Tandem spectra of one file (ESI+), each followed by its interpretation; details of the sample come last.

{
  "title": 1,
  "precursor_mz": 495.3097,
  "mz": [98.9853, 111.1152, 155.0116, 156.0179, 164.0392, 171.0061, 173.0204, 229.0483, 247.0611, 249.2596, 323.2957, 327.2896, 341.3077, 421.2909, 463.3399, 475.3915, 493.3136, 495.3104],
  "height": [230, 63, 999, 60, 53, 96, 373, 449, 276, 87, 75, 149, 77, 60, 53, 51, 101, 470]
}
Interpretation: Probably LPG O-18:2, C24H47O8P, as [M+H]+. Elutes at 8.4 min.
Peaks: 495.3104 = precursor; 341.3077 = C21H41O3+; 327.2896 = C20H39O3+; 323.2957 = C21H39O2+; 249.2596 = C18H33+; 173.0204 = C3H10O6P+; 171.0061 = C3H8O6P+; 155.0116 = C3H8O5P+; 98.9853 = H4O4P+

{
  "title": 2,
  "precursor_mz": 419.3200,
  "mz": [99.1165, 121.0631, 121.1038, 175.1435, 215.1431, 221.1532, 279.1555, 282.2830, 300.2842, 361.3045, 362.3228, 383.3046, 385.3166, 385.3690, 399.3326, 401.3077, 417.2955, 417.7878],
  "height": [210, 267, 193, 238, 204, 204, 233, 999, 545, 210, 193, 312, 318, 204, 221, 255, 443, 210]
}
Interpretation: Best ion formula, uncertain: C26H43O4+. A better scan would help confirm this. Some main peaks are unassigned, so the spectrum may be mixed. Elutes at 8.4 min.

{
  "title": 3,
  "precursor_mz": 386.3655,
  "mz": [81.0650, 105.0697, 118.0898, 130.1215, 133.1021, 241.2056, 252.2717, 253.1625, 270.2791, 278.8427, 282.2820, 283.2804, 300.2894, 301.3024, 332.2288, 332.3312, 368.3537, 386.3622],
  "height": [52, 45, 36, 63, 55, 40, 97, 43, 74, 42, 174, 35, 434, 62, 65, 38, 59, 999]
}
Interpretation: Best ion formula, uncertain: C23H48NO3+. Elutes at 8.4 min.
Peaks: 386.3622 = precursor; 368.3537 = C23H46NO2+ loss of H2O; 332.3312 = C23H42N+ loss of 3 H2O; 300.2894 = C18H38NO2+ loss of C5H10O; 270.2791 = C17H36NO+; 133.1021 = C10H13+; 130.1215 = C7H16NO+; 105.0697 = C8H9+

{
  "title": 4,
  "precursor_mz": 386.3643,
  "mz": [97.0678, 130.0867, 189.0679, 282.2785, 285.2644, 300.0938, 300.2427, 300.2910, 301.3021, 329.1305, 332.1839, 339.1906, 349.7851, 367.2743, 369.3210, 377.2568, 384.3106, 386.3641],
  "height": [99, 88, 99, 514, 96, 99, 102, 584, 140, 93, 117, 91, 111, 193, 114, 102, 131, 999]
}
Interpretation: Best ion formula, uncertain: C23H48NO3+. Elutes at 8.4 min.

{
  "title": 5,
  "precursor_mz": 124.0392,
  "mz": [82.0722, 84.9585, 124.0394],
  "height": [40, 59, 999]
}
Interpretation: The ion is C6H6NO2+. A better scan would help confirm this. Elutes at 8.4 min.

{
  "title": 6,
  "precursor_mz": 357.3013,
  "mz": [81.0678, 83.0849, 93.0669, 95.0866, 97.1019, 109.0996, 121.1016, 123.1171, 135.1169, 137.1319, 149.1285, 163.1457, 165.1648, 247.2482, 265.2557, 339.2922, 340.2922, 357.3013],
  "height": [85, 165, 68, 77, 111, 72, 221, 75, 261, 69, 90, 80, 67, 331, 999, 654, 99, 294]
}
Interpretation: The ion is C21H41O4+. A better scan would help confirm this. Elutes at 8.5 min.
Peaks: 357.3013 = precursor; 339.2922 = C21H39O3+ loss of H2O; 165.1648 = C12H21+; 137.1319 = C10H17+; 135.1169 = C10H15+; 123.1171 = C9H15+; 121.1016 = C9H13+; 97.1019 = C7H13+; 95.0866 = C7H11+; 83.0849 = C6H11+

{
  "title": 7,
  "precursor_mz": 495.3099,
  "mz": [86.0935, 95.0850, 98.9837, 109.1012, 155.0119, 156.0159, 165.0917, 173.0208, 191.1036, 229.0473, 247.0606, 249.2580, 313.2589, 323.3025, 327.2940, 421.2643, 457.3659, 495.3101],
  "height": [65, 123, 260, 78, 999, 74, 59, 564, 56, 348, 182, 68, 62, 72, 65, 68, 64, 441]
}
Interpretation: Probably LPG O-18:2, C24H47O8P, as [M+H]+. Elutes at 8.5 min.
Peaks: 495.3101 = precursor; 249.2580 = C18H33+; 229.0473 = C6H14O7P+; 173.0208 = C3H10O6P+; 165.0917 = C10H13O2+; 109.1012 = C8H13+; 98.9837 = H4O4P+; 95.0850 = C7H11+

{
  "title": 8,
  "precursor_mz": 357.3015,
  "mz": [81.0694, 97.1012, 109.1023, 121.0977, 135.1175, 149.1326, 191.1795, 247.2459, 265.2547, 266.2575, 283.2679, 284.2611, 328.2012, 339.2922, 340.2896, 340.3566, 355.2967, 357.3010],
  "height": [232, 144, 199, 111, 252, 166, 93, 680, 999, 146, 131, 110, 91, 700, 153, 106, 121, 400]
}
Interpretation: The ion is C21H41O4+. A better scan would help confirm this. Elutes at 8.5 min.
Peaks: 339.2922 = C21H39O3+ loss of H2O; 265.2547 = C18H33O+ loss of C3H8O3; 191.1795 = C14H23+; 149.1326 = C11H17+; 135.1175 = C10H15+; 109.1023 = C8H13+; 97.1012 = C7H13+; 81.0694 = C6H9+

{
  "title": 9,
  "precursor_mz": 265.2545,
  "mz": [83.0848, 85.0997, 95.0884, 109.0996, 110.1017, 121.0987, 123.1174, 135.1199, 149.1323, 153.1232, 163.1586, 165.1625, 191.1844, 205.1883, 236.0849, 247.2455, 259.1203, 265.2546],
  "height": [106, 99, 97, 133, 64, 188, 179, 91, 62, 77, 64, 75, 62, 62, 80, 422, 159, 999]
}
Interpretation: The ion is C18H33O+. Elutes at 8.5 min.

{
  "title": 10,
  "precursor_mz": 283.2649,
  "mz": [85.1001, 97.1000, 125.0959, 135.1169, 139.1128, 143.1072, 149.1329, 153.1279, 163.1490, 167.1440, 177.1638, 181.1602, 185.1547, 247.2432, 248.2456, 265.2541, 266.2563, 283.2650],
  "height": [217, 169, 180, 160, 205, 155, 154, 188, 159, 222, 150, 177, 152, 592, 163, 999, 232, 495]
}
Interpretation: Ion C18H35O2+, likely [M+H]+ of C18H34O2; structure open. Elutes at 8.5 min.
Peaks: 283.2650 = precursor; 265.2541 = C18H33O+ loss of H2O; 247.2432 = C18H31+ loss of 2 H2O; 185.1547 = C11H21O2+ loss of C7H14; 181.1602 = C12H21O+; 167.1440 = C11H19O+; 153.1279 = C10H17O+; 149.1329 = C11H17+; 143.1072 = C8H15O2+; 139.1128 = C9H15O+; 135.1169 = C10H15+; 125.0959 = C8H13O+; 97.1000 = C7H13+; 85.1001 = C6H13+

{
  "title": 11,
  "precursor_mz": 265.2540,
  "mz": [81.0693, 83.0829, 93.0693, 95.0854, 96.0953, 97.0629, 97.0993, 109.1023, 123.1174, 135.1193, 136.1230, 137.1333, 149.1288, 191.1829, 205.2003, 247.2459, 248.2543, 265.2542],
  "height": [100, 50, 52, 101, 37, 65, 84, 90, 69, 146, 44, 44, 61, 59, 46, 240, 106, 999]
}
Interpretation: The ion is C18H33O+. Elutes at 8.5 min.

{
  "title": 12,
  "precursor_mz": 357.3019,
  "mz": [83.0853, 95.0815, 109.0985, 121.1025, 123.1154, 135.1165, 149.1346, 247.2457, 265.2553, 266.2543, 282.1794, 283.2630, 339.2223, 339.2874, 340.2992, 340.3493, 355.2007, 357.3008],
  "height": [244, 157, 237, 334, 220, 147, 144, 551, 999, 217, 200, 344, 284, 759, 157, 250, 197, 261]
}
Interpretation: The ion is C21H41O4+. Some main peaks are unassigned, so the spectrum may be mixed. Elutes at 8.5 min.

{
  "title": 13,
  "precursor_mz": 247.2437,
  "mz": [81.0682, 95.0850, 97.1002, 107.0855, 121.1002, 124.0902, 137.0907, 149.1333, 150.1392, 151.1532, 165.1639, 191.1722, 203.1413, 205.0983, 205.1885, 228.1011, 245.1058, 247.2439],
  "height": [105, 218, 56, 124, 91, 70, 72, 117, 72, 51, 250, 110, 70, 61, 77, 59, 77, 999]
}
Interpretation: The ion is C18H31+. Elutes at 8.5 min.

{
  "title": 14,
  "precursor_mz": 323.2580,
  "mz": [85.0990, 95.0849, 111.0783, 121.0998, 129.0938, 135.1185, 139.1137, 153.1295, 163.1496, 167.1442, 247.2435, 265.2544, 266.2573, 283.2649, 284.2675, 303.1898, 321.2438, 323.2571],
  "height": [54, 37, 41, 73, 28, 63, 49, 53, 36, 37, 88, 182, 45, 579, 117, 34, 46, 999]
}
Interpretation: Best ion formula, uncertain: C18H36NaO3+. Elutes at 8.5 min.
Peaks: 323.2571 = precursor; 283.2649 = C18H35O2+ loss of HNaO; 265.2544 = C18H33O+ loss of H3NaO2; 247.2435 = C18H31+ loss of H5NaO3; 167.1442 = C11H19O+; 163.1496 = C12H19+; 111.0783 = C5H12NaO+; 95.0849 = C7H11+

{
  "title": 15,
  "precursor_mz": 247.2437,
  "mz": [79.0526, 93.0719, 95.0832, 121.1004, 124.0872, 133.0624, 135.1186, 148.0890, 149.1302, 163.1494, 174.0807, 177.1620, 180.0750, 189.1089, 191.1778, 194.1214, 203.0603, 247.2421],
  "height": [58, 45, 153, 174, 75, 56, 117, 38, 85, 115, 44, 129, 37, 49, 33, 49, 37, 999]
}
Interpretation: Best ion formula, uncertain: C18H31+. Elutes at 8.5 min.

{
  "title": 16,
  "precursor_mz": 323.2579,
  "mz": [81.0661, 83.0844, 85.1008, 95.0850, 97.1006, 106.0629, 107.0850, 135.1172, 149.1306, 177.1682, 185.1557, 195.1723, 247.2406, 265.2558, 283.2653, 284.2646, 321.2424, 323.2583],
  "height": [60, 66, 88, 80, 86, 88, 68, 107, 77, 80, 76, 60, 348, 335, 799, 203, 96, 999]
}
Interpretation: Best ion formula, uncertain: C18H36NaO3+. Elutes at 8.5 min.
Peaks: 323.2583 = precursor; 283.2653 = C18H35O2+ loss of HNaO; 195.1723 = C11H24NaO+; 135.1172 = C10H15+; 107.0850 = C8H11+; 97.1006 = C7H13+; 95.0850 = C7H11+; 85.1008 = C6H13+; 83.0844 = C6H11+

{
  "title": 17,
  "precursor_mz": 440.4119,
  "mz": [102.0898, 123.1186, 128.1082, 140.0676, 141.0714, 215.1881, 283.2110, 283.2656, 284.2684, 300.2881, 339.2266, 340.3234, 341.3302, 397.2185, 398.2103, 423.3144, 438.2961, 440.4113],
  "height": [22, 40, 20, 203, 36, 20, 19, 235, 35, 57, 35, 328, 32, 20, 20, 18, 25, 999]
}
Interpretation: Best ion formula, uncertain: C27H54NO3+. A better scan would help confirm this. Elutes at 8.6 min.
Peaks: 440.4113 = precursor; 340.3234 = C21H42NO2+; 300.2881 = C18H38NO2+; 283.2656 = C18H35O2+; 128.1082 = C7H14NO+

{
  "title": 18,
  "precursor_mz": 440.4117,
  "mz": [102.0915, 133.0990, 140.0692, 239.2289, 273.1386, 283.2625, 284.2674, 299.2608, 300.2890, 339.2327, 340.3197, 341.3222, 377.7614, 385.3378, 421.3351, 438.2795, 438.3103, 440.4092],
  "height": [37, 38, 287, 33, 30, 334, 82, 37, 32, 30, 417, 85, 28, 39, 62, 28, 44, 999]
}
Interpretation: Best ion formula, uncertain: C27H54NO3+. Elutes at 8.6 min.
Peaks: 440.4092 = precursor; 340.3197 = C21H42NO2+; 300.2890 = C18H38NO2+; 299.2608 = C18H35O3+; 283.2625 = C18H35O2+; 102.0915 = C5H12NO+

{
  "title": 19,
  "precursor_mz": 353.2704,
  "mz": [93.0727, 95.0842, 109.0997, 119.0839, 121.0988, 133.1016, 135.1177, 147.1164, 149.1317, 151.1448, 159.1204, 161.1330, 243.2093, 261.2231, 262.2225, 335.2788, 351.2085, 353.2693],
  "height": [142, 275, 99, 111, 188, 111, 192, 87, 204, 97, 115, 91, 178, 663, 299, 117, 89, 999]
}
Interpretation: Ion C21H37O4+, likely [M+H]+ of C21H36O4; structure open. Elutes at 8.6 min.

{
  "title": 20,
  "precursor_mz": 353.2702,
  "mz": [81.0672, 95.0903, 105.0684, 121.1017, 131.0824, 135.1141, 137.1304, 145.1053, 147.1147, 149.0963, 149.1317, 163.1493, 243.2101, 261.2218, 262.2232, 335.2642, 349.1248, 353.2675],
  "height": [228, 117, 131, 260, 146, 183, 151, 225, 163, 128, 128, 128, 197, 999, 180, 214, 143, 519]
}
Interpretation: Ion C21H37O4+, likely [M+H]+ of C21H36O4; structure open. Elutes at 8.7 min.

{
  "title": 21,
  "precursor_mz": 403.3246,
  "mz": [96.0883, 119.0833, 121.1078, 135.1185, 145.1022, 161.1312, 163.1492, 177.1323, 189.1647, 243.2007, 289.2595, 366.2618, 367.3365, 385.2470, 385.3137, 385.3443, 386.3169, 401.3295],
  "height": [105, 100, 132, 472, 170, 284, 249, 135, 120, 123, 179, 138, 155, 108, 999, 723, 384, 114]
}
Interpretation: Best ion formula, uncertain: C26H43O3+. Elutes at 8.7 min.

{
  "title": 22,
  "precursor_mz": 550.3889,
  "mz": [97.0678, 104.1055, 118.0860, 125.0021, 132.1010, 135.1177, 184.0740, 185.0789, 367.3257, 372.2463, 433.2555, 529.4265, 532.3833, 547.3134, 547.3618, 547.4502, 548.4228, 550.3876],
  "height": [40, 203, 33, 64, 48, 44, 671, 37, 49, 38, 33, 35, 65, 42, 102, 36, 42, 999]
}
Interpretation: Ion C28H57NO7P+, likely [M+H]+ of C28H56NO7P; structure open. Elutes at 8.7 min.
Peaks: 550.3876 = precursor; 184.0740 = C5H15NO4P+; 135.1177 = C10H15+; 132.1010 = C6H14NO2+; 118.0860 = C5H12NO2+

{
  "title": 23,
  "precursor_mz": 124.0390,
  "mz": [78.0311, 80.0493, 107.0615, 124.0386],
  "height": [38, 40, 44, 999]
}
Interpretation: Ion C6H6NO2+, likely [M+H]+ of C6H5NO2; structure open. Elutes at 8.7 min.

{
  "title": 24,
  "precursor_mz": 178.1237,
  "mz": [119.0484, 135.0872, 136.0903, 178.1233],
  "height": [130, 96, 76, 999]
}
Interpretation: The ion is C11H16NO+. A better scan would help confirm this. Elutes at 8.7 min.

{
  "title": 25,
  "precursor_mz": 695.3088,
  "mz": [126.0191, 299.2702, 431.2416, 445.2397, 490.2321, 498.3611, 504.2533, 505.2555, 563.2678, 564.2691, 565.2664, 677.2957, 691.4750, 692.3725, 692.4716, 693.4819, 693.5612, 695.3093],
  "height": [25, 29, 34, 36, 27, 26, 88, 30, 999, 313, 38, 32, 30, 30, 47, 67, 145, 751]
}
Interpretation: Ion C39H43N4O8+, likely [M+H]+ of C39H42N4O8; structure open. Elutes at 8.7 min.
Peaks: 695.3093 = precursor; 563.2678 = C34H35N4O4+
Candidates for C39H42N4O8 [M+H]+, with the chance of each: C=Cc1c(C)c2cc3[nH]c(cc4nc(cc5nc(cc1[nH]2)C(C)=C5CCC(=O)OC1OC(CO)C(O)C1O)C(CCC(=O)O)=C4C)c(C)c3C=C: 41%; C=CC1=C(C)C2=CC3=NC(=CC4=NC(=CC5=NC(=CC1=N2)C(C)=C5CC)C(C)=C4CCC(=O)O)C(CCC(=O)OC1OCC(O)C(O)C1O)=C3C (in silico): 3%; other: 56%

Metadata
Organism or sample type: Mus musculus
MS platform: maXis
Preparation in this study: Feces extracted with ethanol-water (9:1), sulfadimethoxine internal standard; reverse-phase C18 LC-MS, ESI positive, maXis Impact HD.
Material: feces
Antibiotics: none
Genotype: Iga knockout
Health: obese no IgA
Time: 11 months
Treatment: high-fat diet
Strain: C57Bl/6
Method: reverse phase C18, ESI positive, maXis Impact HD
Extract: ethanol-water (9:1)
Study: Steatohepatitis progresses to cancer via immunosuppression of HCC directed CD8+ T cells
